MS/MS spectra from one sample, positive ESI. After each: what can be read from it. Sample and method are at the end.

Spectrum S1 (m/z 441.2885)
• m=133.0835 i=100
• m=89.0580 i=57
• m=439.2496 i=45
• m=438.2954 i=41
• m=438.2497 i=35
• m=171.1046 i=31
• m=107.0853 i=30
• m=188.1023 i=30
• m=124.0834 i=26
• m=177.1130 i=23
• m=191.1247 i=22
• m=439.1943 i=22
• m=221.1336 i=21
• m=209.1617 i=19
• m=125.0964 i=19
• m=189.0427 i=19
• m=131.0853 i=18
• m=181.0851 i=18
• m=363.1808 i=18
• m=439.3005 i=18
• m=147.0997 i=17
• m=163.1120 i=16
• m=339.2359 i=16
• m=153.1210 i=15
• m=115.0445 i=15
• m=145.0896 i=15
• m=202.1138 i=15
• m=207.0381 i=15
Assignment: Best ion formula, uncertain: C21H45O7S+. Some main peaks are unassigned, so the spectrum may be mixed. Retention 3.8 min.

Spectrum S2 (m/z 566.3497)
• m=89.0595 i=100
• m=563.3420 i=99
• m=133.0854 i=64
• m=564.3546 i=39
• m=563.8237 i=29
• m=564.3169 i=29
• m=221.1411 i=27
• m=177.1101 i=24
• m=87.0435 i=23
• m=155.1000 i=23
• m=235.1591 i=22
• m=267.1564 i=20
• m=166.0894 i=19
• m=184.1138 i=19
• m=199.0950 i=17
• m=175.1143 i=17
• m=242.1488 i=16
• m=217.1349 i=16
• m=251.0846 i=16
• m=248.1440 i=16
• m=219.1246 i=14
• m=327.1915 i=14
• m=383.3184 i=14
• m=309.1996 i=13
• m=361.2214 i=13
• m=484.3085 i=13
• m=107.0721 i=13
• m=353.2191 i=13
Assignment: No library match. Formula: undetermined. By mass alone: 89.0595 C4H9O2+, 87.0435 C4H7O2+. Retention 3.8 min.

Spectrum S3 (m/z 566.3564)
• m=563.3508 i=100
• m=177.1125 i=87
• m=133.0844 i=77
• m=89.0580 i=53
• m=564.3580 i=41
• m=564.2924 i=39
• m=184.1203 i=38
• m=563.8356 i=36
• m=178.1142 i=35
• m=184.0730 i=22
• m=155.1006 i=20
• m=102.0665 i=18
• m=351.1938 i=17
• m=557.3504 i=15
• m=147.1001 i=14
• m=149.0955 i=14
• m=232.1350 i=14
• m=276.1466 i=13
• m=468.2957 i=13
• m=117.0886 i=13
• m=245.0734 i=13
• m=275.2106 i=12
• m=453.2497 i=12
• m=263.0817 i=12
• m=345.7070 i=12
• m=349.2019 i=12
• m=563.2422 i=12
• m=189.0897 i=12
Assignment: Best ion formula, uncertain: C27H52NO11+. A better scan would help confirm this. Retention 3.9 min.

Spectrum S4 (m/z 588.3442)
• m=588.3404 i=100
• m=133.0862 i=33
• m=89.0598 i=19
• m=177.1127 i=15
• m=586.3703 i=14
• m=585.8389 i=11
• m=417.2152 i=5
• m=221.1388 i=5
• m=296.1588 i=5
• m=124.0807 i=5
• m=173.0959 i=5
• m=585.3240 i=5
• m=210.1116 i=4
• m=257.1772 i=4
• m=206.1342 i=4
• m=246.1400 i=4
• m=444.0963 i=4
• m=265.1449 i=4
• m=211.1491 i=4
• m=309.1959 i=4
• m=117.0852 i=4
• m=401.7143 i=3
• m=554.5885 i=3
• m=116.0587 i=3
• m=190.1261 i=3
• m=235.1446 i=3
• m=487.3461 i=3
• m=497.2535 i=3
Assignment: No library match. Formula: undetermined. By mass alone: 89.0598 C4H9O2+. Retention 3.9 min.

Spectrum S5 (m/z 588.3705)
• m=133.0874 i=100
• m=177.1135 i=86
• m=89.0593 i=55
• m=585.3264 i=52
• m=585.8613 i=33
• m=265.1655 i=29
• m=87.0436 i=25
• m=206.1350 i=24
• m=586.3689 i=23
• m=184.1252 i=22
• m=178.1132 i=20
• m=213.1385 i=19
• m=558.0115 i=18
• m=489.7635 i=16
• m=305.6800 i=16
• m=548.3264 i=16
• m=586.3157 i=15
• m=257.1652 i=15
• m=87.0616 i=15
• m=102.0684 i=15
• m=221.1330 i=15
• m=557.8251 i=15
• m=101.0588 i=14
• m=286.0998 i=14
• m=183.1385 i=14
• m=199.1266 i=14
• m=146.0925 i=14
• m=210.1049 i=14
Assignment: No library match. Formula: undetermined. By mass alone: 89.0593 C4H9O2+, 87.0436 C4H7O2+. Retention 3.9 min.

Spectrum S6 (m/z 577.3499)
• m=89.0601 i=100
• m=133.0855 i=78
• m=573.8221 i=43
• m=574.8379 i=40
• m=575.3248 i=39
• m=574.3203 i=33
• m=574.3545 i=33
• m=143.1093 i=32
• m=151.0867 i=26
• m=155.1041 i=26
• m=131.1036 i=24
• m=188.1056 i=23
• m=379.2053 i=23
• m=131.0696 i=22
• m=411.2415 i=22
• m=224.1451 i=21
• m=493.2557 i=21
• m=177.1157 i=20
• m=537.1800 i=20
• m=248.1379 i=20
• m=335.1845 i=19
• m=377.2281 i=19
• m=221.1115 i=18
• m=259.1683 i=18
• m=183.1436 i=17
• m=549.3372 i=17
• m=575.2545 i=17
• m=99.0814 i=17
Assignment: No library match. Formula: undetermined. By mass alone: 151.0867 C8H11N2O+, 89.0601 C4H9O2+. Retention 3.9 min.

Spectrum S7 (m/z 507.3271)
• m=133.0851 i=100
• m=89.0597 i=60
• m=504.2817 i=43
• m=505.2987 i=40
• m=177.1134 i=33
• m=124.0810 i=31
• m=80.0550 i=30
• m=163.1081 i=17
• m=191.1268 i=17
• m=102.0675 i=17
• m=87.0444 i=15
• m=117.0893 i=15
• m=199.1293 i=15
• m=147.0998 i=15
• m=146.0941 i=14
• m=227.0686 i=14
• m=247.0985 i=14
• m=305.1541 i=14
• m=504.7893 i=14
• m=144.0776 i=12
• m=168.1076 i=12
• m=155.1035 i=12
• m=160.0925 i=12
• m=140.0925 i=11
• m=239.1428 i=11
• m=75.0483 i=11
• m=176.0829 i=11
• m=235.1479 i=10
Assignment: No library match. Formula: undetermined. By mass alone: 140.0925 C5H10N5+, 89.0597 C4H9O2+, 87.0444 C4H7O2+. Retention 3.9 min.

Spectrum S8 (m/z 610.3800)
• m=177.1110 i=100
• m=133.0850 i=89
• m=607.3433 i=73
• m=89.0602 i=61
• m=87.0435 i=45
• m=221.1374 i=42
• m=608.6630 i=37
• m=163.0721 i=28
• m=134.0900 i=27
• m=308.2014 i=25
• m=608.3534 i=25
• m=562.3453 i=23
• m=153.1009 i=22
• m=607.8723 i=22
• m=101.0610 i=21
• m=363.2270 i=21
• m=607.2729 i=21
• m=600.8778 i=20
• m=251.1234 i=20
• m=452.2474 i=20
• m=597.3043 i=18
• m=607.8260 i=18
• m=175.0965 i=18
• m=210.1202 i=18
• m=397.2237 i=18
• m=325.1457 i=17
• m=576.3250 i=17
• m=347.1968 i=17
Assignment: Best ion formula, uncertain: C29H56NO12+. Retention 3.9 min.

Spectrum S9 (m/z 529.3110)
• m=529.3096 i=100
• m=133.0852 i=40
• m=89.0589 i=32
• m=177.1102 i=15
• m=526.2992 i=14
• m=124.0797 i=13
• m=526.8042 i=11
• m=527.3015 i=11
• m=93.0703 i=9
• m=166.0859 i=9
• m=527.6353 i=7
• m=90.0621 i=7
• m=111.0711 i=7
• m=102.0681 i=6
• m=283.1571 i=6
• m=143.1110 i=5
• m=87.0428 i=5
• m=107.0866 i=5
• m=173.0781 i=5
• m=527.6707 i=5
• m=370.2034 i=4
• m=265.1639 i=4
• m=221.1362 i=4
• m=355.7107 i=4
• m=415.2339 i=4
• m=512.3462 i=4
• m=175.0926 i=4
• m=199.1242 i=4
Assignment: Best ion formula, uncertain: C29H46NaO7+. This ion alone may not settle the call. Retention 3.9 min.

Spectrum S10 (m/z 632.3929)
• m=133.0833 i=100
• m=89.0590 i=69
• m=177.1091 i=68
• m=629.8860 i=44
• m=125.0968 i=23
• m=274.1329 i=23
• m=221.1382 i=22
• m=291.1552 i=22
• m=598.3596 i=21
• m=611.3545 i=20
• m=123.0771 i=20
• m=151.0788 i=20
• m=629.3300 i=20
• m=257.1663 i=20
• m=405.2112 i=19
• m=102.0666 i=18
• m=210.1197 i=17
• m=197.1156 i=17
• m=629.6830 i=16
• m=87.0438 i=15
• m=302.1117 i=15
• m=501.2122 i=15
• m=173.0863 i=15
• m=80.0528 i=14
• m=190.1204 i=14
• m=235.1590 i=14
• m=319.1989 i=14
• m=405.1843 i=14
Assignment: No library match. Formula: undetermined. By mass alone: 89.0590 C4H9O2+, 87.0438 C4H7O2+. Retention 3.9 min.

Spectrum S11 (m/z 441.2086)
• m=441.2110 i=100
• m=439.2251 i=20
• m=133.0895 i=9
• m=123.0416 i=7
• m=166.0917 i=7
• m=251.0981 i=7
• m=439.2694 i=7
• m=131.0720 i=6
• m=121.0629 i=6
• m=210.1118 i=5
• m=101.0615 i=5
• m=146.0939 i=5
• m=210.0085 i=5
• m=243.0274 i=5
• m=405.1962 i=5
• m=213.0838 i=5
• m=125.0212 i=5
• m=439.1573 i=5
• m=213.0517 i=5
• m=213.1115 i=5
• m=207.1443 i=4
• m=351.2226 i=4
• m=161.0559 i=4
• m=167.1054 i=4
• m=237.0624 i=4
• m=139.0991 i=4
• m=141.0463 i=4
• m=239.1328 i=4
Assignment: Best ion formula, uncertain: C20H34NaO9+. This ion alone may not settle the call. Retention 3.9 min.

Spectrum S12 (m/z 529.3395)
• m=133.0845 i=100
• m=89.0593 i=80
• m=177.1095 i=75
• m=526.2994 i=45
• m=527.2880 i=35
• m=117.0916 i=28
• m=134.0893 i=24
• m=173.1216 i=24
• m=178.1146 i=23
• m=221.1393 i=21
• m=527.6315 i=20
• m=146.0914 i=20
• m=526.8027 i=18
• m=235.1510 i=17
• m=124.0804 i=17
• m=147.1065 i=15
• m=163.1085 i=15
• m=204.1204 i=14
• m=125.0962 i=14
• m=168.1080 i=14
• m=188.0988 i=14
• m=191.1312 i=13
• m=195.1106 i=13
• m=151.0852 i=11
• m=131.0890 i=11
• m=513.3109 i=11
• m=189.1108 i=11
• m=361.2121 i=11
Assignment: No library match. Formula: undetermined. By mass alone: 146.0914 C5H12N3O2+, 125.0962 C8H13O+, 89.0593 C4H9O2+. Retention 4.0 min.

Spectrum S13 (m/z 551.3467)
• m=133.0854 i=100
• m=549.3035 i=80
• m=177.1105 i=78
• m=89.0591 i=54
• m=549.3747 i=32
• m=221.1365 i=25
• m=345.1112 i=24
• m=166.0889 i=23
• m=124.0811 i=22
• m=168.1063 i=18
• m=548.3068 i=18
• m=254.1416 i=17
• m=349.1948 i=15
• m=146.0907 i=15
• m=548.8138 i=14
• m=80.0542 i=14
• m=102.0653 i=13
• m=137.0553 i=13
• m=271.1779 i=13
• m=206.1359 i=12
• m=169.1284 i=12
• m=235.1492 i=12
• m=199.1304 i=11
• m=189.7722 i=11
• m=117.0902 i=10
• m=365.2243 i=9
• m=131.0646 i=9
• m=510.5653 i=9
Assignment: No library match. Formula: undetermined. By mass alone: 102.0653 C3H8N3O+, 89.0591 C4H9O2+. Retention 4.0 min.

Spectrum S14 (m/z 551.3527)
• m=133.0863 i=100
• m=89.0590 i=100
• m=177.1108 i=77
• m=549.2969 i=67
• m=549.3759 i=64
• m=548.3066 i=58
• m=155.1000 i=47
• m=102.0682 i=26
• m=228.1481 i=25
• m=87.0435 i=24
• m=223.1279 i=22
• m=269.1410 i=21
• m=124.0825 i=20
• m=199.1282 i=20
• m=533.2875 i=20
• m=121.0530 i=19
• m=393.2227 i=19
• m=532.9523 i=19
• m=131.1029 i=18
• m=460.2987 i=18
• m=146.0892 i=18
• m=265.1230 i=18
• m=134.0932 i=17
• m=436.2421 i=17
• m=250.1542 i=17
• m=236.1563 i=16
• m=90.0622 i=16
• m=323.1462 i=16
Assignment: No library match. Formula: undetermined. By mass alone: 89.0590 C4H9O2+, 87.0435 C4H7O2+. Retention 4.0 min.

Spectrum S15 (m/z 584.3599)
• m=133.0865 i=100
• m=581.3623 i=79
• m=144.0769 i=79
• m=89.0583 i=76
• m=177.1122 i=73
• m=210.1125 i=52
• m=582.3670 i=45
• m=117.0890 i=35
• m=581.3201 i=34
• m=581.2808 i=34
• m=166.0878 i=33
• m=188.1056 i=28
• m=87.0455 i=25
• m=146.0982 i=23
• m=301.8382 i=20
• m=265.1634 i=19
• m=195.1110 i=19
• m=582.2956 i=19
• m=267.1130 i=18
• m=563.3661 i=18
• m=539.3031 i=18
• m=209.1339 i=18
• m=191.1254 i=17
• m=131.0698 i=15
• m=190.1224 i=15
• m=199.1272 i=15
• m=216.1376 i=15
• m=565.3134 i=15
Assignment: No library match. Formula: undetermined. Neutral losses: C2H7N to 539.3031. By mass alone: 131.0698 C6H11O3+. Retention 4.0 min.

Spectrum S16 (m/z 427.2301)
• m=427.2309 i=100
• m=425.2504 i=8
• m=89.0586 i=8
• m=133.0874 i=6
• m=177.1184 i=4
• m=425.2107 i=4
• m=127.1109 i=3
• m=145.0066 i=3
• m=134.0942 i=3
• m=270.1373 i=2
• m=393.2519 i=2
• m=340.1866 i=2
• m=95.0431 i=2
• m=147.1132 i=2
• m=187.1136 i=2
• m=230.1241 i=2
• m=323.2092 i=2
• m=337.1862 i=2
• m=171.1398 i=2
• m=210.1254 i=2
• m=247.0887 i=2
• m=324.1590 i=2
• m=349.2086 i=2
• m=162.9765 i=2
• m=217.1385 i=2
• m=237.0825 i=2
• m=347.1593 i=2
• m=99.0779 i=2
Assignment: Best ion formula, uncertain: C20H36NaO8+. A better scan would help confirm this. Retention 4.0 min.

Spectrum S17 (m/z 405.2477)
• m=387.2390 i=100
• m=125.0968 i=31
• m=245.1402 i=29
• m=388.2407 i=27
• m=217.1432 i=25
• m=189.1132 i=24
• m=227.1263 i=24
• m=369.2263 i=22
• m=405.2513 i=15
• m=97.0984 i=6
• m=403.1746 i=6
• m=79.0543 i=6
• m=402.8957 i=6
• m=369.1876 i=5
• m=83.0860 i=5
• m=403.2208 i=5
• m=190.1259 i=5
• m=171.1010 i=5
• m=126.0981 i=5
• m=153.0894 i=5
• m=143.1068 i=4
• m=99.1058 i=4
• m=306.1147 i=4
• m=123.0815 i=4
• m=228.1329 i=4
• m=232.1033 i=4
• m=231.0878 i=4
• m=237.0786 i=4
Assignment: Best ion formula, uncertain: C20H37O8+. A better scan would help confirm this. Retention 4.0 min.

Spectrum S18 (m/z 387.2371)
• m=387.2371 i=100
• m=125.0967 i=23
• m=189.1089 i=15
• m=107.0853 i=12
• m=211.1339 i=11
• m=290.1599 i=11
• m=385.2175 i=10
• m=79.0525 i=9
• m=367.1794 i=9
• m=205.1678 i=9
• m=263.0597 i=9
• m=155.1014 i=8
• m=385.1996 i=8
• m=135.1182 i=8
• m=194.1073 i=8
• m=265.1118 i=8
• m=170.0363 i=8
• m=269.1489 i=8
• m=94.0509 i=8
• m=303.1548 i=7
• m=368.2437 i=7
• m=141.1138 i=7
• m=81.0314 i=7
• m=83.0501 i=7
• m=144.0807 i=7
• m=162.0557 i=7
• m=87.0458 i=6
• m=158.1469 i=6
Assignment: The ion is C20H35O7+. A better scan would help confirm this. Retention 4.0 min.

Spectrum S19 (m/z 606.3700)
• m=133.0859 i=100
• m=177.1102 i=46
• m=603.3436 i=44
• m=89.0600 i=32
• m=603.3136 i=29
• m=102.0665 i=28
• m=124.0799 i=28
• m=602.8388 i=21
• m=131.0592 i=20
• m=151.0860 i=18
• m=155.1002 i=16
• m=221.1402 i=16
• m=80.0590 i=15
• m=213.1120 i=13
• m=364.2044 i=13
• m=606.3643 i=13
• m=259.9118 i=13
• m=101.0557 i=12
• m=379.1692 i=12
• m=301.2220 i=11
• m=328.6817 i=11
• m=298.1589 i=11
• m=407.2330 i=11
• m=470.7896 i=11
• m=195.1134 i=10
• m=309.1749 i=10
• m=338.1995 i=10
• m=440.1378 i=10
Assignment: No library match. Formula: undetermined. By mass alone: 89.0600 C4H9O2+. Retention 4.0 min.
